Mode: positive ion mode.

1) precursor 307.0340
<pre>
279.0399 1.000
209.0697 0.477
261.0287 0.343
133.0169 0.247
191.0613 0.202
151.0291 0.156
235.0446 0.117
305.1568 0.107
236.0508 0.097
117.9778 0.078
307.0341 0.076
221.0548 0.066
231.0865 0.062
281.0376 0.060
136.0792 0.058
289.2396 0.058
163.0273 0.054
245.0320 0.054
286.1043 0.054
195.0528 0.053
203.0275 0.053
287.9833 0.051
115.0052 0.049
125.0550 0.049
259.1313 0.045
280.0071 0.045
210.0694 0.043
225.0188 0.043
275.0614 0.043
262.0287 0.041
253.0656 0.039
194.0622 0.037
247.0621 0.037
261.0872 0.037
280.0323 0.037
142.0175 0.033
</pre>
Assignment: Neutral losses: CO to 279.0399, CH2O2 to 261.0287. It comes off at 41 s.

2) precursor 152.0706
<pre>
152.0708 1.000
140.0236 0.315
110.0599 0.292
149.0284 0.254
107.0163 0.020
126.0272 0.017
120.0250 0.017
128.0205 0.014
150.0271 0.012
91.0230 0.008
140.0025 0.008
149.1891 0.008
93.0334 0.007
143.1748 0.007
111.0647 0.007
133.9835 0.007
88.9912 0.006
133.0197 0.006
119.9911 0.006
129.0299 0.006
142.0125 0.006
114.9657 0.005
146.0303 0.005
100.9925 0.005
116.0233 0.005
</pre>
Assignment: The ion is C8H10NO2+. It comes off at 48 s.

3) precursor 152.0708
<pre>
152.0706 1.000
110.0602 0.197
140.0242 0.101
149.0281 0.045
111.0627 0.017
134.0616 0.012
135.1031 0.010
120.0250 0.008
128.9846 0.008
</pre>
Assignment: [M+H]+ of C8H9NO2; best candidate, uncertain: Acetaminophen, CC(=O)Nc1ccc(O)cc1. (p = 0.50). It comes off at 49 s.
Annotated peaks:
152.0706 = precursor
110.0602 = C6H8NO+ (loss of C2H2O)
Possible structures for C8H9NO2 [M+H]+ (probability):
Acetaminophen, CC(=O)Nc1ccc(O)cc1 (50%)
something else (50%)

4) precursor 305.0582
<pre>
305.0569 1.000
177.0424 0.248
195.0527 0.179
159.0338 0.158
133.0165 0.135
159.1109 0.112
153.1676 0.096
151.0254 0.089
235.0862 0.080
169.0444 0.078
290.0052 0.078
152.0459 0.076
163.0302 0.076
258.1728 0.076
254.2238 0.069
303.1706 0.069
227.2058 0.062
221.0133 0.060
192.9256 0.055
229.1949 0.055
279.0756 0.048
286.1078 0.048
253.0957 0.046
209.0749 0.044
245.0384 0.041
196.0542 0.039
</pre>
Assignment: Formula candidates: C14H13N2O4S+ (46% of fragment height). It comes off at 80 s.

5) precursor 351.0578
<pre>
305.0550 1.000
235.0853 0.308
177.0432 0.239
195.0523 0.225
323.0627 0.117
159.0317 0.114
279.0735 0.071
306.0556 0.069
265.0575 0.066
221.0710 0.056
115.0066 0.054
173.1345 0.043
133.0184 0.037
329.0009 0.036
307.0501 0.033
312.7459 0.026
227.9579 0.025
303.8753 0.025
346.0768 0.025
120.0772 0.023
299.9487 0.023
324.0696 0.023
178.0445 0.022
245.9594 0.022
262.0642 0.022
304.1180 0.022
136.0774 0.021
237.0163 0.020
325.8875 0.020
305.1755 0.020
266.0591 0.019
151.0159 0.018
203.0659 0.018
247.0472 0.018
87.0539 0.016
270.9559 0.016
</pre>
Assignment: Ion formula probably C16H12N2NaO6+. Another ion of the same compound would help confirm this. It comes off at 90 s.

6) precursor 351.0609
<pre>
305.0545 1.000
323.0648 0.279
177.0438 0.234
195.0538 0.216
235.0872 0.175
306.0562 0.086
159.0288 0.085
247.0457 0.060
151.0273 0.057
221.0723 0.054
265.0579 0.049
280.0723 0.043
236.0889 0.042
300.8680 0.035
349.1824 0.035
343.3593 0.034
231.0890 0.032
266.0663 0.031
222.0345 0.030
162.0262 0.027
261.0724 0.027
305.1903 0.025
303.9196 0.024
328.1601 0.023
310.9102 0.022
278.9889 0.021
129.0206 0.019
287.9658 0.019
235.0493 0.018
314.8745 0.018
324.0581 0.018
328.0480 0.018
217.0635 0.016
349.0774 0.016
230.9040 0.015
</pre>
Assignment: Neutral losses: CO to 323.0648, CH2O2 to 305.0545. It comes off at 91 s.

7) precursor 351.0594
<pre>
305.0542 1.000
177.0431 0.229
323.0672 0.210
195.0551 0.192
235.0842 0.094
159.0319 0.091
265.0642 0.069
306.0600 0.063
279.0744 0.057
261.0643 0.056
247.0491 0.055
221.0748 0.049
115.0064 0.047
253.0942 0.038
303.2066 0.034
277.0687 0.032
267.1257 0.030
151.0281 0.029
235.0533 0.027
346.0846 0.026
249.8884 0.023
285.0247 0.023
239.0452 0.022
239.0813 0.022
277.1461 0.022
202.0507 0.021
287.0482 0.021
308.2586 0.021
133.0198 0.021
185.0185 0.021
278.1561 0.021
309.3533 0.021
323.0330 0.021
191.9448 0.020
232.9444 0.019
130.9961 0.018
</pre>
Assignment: Ion formula probably C16H12N2NaO6+. Another ion of the same compound would help confirm this. (p = 0.60). It comes off at 93 s.
Annotated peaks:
305.0542 = C15H10N2NaO4+ (loss of CH2O2)
235.0842 = C13H12N2NaO+ (loss of C3O5)
195.0551 = C12H7N2O+ (loss of C4H5NaO5)

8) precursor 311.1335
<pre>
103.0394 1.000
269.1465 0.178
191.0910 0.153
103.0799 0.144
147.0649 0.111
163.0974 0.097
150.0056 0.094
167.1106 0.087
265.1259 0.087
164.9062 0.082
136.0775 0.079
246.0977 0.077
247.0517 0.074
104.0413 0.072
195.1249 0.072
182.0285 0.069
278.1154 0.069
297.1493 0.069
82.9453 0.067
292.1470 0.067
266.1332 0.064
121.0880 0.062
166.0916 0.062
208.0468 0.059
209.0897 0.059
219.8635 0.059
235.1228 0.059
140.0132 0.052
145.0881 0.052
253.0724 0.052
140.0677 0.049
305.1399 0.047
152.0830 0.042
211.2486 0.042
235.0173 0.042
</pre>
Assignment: Ion formula probably C12H23O9+. (p = 0.81). It comes off at 121 s.
Annotated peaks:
191.0910 = C8H15O5+ (loss of C4H8O4)
147.0649 = C6H11O4+ (loss of C6H12O5)
103.0394 = C4H7O3+

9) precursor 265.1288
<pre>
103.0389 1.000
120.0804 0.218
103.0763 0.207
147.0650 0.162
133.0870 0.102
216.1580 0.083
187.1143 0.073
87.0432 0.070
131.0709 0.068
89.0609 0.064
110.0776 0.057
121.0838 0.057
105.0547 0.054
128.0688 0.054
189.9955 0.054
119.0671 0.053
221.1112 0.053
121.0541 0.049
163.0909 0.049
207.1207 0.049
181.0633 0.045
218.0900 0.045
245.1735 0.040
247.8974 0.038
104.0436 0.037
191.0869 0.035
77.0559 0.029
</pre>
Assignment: Neutral losses: C6H10O5 to 103.0763. Small ions: 131.0709 C6H11O3+, 120.0804 C8H10N+, 105.0547 C4H9O3+, 103.0389 C4H7O3+, 87.0432 C4H7O2+. Commonly read as 120.0804 (phenylalanine immonium), though other structures fit. Formula candidates: C11H21O7+ (34% of fragment height). It comes off at 123 s.

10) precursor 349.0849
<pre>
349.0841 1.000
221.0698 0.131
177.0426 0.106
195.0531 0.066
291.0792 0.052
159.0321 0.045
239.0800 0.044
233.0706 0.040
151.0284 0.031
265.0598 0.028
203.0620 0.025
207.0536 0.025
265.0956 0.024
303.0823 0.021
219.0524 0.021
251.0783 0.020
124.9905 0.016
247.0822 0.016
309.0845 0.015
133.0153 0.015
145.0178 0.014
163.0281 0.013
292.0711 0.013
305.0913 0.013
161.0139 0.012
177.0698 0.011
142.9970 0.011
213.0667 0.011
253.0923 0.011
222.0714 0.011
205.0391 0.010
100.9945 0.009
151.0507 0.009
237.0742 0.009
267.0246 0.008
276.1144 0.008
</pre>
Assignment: Likely metal adduct ion. (p = 0.53). It comes off at 123 s.

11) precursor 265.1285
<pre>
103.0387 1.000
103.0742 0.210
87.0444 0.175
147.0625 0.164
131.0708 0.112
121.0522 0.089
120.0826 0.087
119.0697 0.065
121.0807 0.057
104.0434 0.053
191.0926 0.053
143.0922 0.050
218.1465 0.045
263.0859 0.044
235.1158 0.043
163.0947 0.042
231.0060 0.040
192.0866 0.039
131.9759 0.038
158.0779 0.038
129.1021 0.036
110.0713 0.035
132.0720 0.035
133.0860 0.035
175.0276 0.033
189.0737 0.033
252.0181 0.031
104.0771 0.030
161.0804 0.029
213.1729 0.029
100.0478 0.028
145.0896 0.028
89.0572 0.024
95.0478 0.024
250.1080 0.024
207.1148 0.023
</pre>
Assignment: Ion formula probably C11H21O7+. (p = 0.64). It comes off at 123 s.
Annotated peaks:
235.1158 = C10H19O6+ (loss of CH2O)
131.0708 = C6H11O3+ (loss of C5H10O4)
119.0697 = C5H11O3+ (loss of C6H10O4)
103.0742 = C5H11O2+ (loss of C6H10O5)
103.0387 = C4H7O3+ (loss of C7H14O4)
87.0444 = C4H7O2+ (loss of C7H14O5)

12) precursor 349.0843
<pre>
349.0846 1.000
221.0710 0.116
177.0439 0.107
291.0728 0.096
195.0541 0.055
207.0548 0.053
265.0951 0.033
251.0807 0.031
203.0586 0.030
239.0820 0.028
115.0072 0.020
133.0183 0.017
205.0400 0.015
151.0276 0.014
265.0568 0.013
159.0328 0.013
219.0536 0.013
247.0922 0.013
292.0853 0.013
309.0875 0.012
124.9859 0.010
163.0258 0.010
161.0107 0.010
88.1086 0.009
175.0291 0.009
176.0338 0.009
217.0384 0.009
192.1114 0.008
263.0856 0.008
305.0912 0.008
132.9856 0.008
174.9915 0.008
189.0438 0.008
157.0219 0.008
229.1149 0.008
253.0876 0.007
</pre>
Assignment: Likely metal adduct ion. (p = 0.53). It comes off at 124 s.

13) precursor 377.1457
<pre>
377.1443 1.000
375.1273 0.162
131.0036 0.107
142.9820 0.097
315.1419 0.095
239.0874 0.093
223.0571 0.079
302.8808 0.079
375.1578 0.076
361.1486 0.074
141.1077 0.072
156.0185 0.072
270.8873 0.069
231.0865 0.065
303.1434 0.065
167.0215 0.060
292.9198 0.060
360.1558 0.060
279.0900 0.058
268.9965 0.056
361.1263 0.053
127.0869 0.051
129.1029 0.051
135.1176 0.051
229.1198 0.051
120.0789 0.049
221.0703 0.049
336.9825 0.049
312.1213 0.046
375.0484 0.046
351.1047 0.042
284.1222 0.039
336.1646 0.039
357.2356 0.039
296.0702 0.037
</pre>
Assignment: Neutral losses: C2H2O3 to 303.1434, C6H10O4 to 231.0865. Small ions: 129.1029 C6H13N2O+, 127.0869 C6H11N2O+. It comes off at 131 s.

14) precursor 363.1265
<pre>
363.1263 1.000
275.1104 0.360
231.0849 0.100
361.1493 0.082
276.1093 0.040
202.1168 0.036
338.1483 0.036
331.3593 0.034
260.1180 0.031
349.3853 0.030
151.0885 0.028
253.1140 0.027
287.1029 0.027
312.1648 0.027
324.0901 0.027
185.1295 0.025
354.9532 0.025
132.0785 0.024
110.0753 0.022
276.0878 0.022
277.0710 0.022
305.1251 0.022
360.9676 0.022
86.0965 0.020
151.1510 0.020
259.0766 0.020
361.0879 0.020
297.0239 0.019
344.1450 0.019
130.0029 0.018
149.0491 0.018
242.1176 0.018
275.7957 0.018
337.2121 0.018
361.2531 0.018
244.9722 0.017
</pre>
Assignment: Neutral losses: C5H8O4 to 231.0849. Small ions: 86.0965 C5H12N+. It comes off at 133 s.

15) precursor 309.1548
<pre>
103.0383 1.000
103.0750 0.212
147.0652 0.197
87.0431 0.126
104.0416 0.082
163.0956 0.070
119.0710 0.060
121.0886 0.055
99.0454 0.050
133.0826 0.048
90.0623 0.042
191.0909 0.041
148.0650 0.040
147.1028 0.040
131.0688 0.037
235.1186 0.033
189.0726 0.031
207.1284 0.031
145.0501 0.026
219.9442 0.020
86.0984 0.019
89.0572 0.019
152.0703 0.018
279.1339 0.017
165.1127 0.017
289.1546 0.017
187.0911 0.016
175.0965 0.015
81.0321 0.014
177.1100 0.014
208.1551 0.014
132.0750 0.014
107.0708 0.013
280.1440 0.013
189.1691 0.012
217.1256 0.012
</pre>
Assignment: Ion formula probably C13H25O8+. (p = 0.79). It comes off at 137 s.
Annotated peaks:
191.0909 = C8H15O5+ (loss of C5H10O3)
163.0956 = C7H15O4+ (loss of C6H10O4)
147.0652 = C6H11O4+ (loss of C7H14O4)
119.0710 = C5H11O3+ (loss of C8H14O5)
103.0750 = C5H11O2+
103.0383 = C4H7O3+
87.0431 = C4H7O2+

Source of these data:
Organism or sample type: Homo sapiens
Acquired on: maXis impact HD
Preparation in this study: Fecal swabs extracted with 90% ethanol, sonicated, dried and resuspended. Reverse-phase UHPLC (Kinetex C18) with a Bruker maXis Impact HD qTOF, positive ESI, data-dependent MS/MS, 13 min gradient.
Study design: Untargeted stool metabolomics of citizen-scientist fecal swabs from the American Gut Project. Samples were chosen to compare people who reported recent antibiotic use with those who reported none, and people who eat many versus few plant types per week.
Material: stool (fecal swab)
Method: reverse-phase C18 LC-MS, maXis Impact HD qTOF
Extract: 90% ethanol-water
Project: American Gut Phase 1 - Metabolomics
Accession: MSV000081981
